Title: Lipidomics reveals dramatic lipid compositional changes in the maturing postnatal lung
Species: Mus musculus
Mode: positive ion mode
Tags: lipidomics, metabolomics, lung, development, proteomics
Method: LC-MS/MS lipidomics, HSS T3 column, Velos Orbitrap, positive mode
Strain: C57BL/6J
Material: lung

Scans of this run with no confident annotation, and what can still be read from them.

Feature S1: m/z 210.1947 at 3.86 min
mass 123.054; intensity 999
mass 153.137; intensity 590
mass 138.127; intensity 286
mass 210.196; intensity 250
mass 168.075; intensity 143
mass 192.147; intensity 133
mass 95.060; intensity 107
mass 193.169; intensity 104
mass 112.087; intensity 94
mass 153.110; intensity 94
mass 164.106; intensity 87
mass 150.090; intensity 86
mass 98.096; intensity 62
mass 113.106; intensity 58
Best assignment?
Best ion formula, uncertain: C12H24N3+.

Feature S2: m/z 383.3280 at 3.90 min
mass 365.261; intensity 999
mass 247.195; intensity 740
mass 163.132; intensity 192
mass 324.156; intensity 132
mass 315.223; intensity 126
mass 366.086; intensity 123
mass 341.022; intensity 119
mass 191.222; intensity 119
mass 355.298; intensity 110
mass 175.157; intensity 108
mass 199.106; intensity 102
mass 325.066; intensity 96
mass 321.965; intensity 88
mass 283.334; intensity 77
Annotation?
Neutral losses: C2H4 to 355.298. Fragments with one fitting formula: 163.132 C8H19O3+.

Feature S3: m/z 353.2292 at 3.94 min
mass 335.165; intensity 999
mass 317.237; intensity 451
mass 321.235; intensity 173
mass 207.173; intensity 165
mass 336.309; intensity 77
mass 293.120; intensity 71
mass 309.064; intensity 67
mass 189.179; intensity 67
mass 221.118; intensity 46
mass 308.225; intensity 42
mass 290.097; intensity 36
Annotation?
Ion formula C20H33O5+; adduct and structure open. This scan alone may not settle the call. Some main peaks are unassigned, so the spectrum may be mixed.

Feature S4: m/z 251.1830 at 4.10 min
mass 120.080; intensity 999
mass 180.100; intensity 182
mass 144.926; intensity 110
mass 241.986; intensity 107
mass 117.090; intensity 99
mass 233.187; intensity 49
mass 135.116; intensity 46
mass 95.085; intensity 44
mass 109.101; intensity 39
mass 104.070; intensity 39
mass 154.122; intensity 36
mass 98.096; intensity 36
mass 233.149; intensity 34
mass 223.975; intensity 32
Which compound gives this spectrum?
Fragments with one fitting formula: 117.090 C6H13O2+.

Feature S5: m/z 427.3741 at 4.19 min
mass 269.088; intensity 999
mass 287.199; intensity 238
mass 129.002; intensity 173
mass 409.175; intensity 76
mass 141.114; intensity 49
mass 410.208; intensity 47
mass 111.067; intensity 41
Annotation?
Ion formula C26H51O4+; adduct and structure open. This scan alone may not settle the call. Some main peaks are unassigned, so the spectrum may be mixed.

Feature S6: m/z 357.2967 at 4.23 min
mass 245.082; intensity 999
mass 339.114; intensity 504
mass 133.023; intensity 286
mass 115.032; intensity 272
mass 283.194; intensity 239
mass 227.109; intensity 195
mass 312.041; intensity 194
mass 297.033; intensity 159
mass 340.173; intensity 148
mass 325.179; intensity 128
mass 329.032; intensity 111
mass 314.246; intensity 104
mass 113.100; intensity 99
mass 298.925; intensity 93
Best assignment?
Best ion formula, uncertain: C21H41O4+. Some main peaks are unassigned, so the spectrum may be mixed.

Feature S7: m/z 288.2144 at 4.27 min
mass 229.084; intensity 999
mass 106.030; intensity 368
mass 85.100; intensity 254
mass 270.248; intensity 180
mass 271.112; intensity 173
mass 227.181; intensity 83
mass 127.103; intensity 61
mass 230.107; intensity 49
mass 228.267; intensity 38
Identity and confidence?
Best ion formula, uncertain: C15H30NO4+. Some main peaks are unassigned, so the spectrum may be mixed.

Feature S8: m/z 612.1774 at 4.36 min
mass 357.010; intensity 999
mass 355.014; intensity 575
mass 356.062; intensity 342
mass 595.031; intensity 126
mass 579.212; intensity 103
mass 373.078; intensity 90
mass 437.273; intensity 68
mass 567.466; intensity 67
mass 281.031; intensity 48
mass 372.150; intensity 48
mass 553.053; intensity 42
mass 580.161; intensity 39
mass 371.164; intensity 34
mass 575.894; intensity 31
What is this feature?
Ranked ion formulas (unconfirmed): C29H30N3O12+ (58% of fragment height).

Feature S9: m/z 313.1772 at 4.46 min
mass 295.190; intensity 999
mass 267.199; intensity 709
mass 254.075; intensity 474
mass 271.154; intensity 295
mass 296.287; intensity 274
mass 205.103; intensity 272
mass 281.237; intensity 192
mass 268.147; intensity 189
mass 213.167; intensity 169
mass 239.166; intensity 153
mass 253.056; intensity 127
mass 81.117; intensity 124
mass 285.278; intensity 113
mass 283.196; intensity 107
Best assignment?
Ion formula C20H25O3+; adduct and structure open. This scan alone may not settle the call. Some main peaks are unassigned, so the spectrum may be mixed.

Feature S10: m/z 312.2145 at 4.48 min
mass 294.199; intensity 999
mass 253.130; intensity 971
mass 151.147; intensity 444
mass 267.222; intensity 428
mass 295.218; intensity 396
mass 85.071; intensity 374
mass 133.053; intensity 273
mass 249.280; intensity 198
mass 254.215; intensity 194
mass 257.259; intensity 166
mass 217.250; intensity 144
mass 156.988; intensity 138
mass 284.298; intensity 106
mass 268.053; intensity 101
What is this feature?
Best ion formula, uncertain: C17H30NO4+. Some main peaks are unassigned, so the spectrum may be mixed.

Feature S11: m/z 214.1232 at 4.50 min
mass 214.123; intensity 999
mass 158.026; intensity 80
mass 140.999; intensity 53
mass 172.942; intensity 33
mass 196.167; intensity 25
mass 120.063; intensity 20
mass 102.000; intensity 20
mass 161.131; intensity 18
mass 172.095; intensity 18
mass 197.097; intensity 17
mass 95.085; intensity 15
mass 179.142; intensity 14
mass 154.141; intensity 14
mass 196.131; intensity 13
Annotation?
Neutral losses: NH3 to 197.097. Fragments with one fitting formula: 95.085 C7H11+.

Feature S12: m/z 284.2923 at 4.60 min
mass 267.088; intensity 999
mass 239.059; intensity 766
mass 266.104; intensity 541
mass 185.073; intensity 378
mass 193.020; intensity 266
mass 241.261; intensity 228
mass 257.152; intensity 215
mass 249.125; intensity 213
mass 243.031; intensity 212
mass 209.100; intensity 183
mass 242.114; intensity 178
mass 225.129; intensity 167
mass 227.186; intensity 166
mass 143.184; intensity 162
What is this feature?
Best ion formula, uncertain: C18H38NO+. Some main peaks are unassigned, so the spectrum may be mixed.

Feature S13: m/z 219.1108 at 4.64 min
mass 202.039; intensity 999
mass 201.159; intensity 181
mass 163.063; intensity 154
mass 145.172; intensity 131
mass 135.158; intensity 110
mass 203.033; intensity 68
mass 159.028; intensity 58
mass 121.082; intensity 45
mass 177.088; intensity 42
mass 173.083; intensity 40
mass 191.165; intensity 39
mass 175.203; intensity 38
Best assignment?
Best ion formula, uncertain: C12H15N2O2+. Some main peaks are unassigned, so the spectrum may be mixed.

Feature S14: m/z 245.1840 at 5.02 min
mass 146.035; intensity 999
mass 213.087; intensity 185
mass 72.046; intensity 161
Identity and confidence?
Ion formula C12H25N2O3+; adduct and structure open. This scan alone may not settle the call. Some main peaks are unassigned, so the spectrum may be mixed.

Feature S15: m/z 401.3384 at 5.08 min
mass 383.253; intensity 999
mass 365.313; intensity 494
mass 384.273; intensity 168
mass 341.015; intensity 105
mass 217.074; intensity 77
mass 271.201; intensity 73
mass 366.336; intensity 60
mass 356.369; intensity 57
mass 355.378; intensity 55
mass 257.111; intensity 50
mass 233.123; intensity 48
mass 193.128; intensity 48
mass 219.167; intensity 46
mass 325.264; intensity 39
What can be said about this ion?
Ion formula C27H45O2+; adduct and structure open. This scan alone may not settle the call. Some main peaks are unassigned, so the spectrum may be mixed.

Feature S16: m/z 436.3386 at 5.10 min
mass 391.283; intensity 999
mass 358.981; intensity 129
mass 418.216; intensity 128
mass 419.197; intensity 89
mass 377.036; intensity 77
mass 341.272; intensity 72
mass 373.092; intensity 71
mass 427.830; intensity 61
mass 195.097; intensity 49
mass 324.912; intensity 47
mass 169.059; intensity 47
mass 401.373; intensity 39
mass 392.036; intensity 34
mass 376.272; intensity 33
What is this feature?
Best ion formula, uncertain: C26H46NO4+. (p = 0.64).
Peak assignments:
391.283 = C24H39O4+ loss of C2H7N

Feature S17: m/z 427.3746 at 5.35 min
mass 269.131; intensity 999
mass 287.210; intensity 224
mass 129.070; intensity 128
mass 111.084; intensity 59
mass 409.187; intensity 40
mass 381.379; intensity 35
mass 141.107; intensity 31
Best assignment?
Ion formula C26H51O4+; adduct and structure open. This scan alone may not settle the call. Some main peaks are unassigned, so the spectrum may be mixed.

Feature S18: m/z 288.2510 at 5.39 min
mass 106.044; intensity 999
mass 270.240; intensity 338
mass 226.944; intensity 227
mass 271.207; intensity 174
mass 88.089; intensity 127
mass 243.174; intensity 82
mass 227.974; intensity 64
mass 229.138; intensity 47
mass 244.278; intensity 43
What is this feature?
Best ion formula, uncertain: C16H34NO3+. Some main peaks are unassigned, so the spectrum may be mixed.

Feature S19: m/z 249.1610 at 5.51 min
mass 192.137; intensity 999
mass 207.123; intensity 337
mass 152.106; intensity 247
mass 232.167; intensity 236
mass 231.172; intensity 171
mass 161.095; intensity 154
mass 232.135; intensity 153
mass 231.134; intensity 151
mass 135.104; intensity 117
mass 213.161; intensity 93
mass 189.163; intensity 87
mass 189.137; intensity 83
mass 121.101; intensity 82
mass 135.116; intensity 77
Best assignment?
Neutral losses: NH3 to 232.135. Fragments with one fitting formula: 135.116 C10H15+, 121.101 C9H13+.

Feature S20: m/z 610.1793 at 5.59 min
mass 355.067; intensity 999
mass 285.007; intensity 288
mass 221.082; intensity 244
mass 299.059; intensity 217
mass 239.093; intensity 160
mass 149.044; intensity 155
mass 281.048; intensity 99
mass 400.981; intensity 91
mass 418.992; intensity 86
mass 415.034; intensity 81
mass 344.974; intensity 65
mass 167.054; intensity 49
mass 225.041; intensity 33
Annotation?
Reads as siloxane background ion. (p = 0.95)

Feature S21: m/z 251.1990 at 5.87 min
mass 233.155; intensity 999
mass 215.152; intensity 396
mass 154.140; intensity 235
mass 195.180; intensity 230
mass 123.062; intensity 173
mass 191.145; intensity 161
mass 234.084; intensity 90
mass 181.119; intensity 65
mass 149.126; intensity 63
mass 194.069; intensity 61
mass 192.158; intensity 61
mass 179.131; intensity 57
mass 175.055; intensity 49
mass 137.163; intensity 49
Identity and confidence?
Ion formula C16H27O2+; adduct and structure open. This scan alone may not settle the call. Some main peaks are unassigned, so the spectrum may be mixed.

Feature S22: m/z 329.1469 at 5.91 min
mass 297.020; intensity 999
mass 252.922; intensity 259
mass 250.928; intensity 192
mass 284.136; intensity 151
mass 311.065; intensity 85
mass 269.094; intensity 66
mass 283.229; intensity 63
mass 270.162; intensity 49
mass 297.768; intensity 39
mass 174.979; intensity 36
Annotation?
Ion formula C18H21N2O4+; adduct and structure open. This scan alone may not settle the call. Some main peaks are unassigned, so the spectrum may be mixed.

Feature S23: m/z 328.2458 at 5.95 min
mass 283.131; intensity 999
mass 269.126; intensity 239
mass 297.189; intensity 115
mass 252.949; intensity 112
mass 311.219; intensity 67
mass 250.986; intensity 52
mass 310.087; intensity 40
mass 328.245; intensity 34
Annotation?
Ion formula C18H34NO4+; adduct and structure open. This scan alone may not settle the call. Some main peaks are unassigned, so the spectrum may be mixed.

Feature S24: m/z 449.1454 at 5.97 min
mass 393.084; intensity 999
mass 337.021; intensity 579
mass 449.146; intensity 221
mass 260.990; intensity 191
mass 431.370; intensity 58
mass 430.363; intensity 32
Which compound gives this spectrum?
Neutral losses: C4H8 to 393.084. Ranked ion formulas (unconfirmed): C20H25N4O6S+ (67% of fragment height).

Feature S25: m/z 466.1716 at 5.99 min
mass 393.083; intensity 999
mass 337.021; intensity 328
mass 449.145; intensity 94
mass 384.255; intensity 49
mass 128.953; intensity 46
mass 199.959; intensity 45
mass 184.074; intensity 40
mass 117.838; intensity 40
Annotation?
Not annotated.

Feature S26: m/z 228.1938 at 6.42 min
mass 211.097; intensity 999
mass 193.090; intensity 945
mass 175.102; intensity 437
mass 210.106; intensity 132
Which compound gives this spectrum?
Best ion formula, uncertain: C13H26NO2+. This scan alone may not settle the call. Some main peaks are unassigned, so the spectrum may be mixed.

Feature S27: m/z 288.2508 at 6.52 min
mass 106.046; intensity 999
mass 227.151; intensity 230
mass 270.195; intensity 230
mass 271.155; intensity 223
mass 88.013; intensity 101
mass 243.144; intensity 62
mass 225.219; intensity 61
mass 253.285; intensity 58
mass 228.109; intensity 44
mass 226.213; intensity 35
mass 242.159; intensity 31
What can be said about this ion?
Best ion formula, uncertain: C16H34NO3+. Some main peaks are unassigned, so the spectrum may be mixed.

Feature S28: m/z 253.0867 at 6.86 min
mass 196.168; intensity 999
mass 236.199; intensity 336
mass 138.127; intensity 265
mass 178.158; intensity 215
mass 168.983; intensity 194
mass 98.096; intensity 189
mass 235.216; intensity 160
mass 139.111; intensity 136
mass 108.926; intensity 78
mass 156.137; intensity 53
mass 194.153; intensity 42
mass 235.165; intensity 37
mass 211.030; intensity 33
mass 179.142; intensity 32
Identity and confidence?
Fragments with one fitting formula: 139.111 C9H15O+, 98.096 C6H12N+.

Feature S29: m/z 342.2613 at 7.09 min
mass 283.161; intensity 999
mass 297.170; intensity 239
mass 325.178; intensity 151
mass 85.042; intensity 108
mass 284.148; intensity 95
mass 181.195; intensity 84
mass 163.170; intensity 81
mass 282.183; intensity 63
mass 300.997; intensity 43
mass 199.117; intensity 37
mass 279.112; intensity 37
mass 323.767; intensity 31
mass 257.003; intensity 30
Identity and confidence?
Ion formula C19H36NO4+; adduct and structure open. This scan alone may not settle the call. Some main peaks are unassigned, so the spectrum may be mixed.
